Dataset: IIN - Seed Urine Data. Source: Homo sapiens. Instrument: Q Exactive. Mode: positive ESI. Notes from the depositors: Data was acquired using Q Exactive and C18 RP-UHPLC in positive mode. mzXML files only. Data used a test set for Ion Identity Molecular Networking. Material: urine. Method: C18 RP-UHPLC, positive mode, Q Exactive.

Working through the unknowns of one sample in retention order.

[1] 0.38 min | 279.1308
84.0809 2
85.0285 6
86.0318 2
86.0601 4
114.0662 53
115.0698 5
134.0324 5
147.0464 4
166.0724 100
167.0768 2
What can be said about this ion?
Low-mass fragments fit 166.0724 C6H8N5O+, 114.0662 C4H8N3O+, 85.0285 C4H5O2+.

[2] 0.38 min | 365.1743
60.0812 9 C3H10N+
83.0492 11 C5H7O+
85.0285 100 C4H5O2+
114.0662 25
144.1020 10 C7H14NO2+
147.0474 27 C6H11O2S+
164.0739 10 C6H14NO2S+
168.0632 13
185.0808 46 C9H13O4+
365.1748 71 C15H29N2O6S+ (precursor)
Annotation?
Tentative composition C15H29N2O6S+. A better scan would help confirm this. Confidence 0.73.

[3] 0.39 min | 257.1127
70.0654 7 C4H8N+
82.0653 8 C5H8N+
108.0444 24 C6H6NO+
112.0505 42
114.0662 19
125.0709 58 C6H9N2O+
144.1020 20 C7H14NO2+
149.0234 7 C8H5O3+
240.0866 39 C11H14NO5+ loss of NH3
257.1132 100 C11H17N2O5+ (precursor)
What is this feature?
C11H17N2O5+; most likely C11H16N2O5 as [M+H]+. No structure assigned. Confidence 0.80.
Candidates for C11H16N2O5 [M+H]+, with the chance of each: 1-(beta-Ribofuranosyl)-1,4-dihydronicotinamide, NC(=O)C1=CN(C2OC(CO)C(O)C2O)C=CC1 45%; not listed 55%

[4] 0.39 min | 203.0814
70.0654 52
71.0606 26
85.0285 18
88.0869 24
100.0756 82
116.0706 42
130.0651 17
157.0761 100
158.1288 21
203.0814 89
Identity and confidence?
The ion is C11H11N2O2+.

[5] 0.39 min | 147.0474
61.0111 89 C2H5S+ loss of C4H6O2
69.0338 5 C4H5O+ loss of C2H6OS
73.0109 18 C3H5S+ loss of C3H6O2
86.0601 100
87.0441 50 C4H7O2+ loss of C2H4S
87.0633 7
101.0056 17 C4H5OS+ loss of C2H6O
104.0706 8
119.0162 38 C4H7O2S+ loss of C2H4
147.0474 11 C6H11O2S+ (precursor)
Best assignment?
The ion is C6H11O2S+. This ion alone may not settle the call. Confidence 0.98.

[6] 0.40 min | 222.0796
85.0285 29 C4H5O2+
99.0440 6 C5H7O2+
127.0389 6 C6H7O3+ loss of C2H9NOS
130.0651 11
145.0495 100 C6H9O4+ loss of C2H7NS
157.0761 15
158.0601 18
175.0866 28
203.0814 11
205.0529 20 C8H13O4S+ loss of NH3
Annotation?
Tentative composition C8H16NO4S+. The call may need more than this one scan. Confidence 0.82.

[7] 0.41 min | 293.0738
76.0759 7 C3H10NO+
84.0808 2
114.0662 6
161.0322 100 C6H6N2NaO2+
161.0708 52 C9H9N2O+
162.0360 3
180.0879 6
233.0922 2
233.1279 3
293.0739 63 C11H14N2NaO6+ (precursor)
Annotation?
Tentative composition C11H14N2NaO6+. Confidence 0.51.

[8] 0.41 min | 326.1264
61.0110 7 C2H5S+
87.0441 8 C4H7O2+
101.0056 3
119.0161 18 C4H7O2S+
147.0474 100 C6H11O2S+
194.1036 18
242.0845 9 C11H16NO3S+ loss of CH8O4
290.1053 7 C12H20NO5S+ loss of 2 H2O
308.1155 27 C12H22NO6S+ loss of H2O
326.1273 8 C12H24NO7S+ (precursor)
What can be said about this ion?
C12H24NO7S+; most likely C12H23NO7S as [M+H]+. No structure assigned. Confidence 0.86.

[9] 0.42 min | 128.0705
82.0652 6 C5H8N+ loss of CH2O2
83.0605 15
84.0809 11 C5H10N+ loss of CO2
86.0601 100 C4H8NO+ loss of C2H2O
93.0699 4
100.0757 5 C5H10NO+ loss of CO
110.0600 3
110.0964 4
128.0706 8 C6H10NO2+ (precursor)
What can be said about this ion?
C6H10NO2+; most likely C6H9NO2 as [M+H]+. No structure assigned. Confidence 0.76.

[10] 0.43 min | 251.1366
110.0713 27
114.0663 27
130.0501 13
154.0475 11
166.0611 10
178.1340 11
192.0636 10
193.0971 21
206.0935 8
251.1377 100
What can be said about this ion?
Tentative composition C11H20N2NaO3+. This ion alone may not settle the call.

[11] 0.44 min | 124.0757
61.0401 23
63.0443 22
67.0545 28 C5H7+ loss of C2H3NO
82.0652 26 C5H8N+ loss of C2H2O
95.0855 28
96.0443 52 C5H6NO+ loss of C2H4
96.0682 20
96.0807 23 C6H10N+ loss of CO
97.0760 41
124.0756 100 C7H10NO+ (precursor)
What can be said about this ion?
C7H10NO+; most likely C7H9NO as [M+H]+. No structure assigned. Confidence 0.75.

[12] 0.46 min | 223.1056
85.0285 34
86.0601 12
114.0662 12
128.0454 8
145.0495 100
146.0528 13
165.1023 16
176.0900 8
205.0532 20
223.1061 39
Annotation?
Low-mass fragments fit 114.0662 C4H8N3O+, 86.0601 C4H8NO+, 85.0285 C4H5O2+.

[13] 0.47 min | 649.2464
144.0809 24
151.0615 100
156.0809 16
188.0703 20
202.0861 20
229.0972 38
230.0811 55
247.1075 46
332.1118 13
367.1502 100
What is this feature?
Low-mass fragments fit 156.0809 C11H10N+, 151.0615 C6H7N4O+, 144.0809 C10H10N+.

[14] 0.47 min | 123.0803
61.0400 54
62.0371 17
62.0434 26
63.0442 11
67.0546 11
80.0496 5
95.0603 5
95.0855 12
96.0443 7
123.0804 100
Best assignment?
The ion is C8H11O+.

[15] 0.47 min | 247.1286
72.0810 100 C4H10N+
84.0445 42 C4H6NO+
86.0964 8 C5H12N+
118.0862 85 C5H12NO2+
130.0499 20 C5H8NO3+
132.0654 7 C5H10NO3+
156.1020 6 C8H14NO2+ loss of C2H5NO3
184.0967 29 C9H14NO3+ loss of CH5NO2
230.1022 18 C10H16NO5+ loss of NH3
247.1285 17 C10H19N2O5+ (precursor)
Which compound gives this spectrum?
Tentatively gamma-glutamylvaline, CC(C)C(NC(=O)CCC(N)C(=O)O)C(=O)O (C10H18N2O5, [M+H]+). Class: Carboxylic acids and derivatives. Confidence 0.70.
Candidates for C10H18N2O5 [M+H]+, with the chance of each: gamma-glutamylvaline, CC(C)C(NC(=O)CCC(N)C(=O)O)C(=O)O 70%; 2-amino-5-[[(1S)-1-carboxybutyl]amino]-5-oxopentanoic acid, CCCC(NC(=O)CCC(N)C(=O)O)C(=O)O 4%; not listed 26%
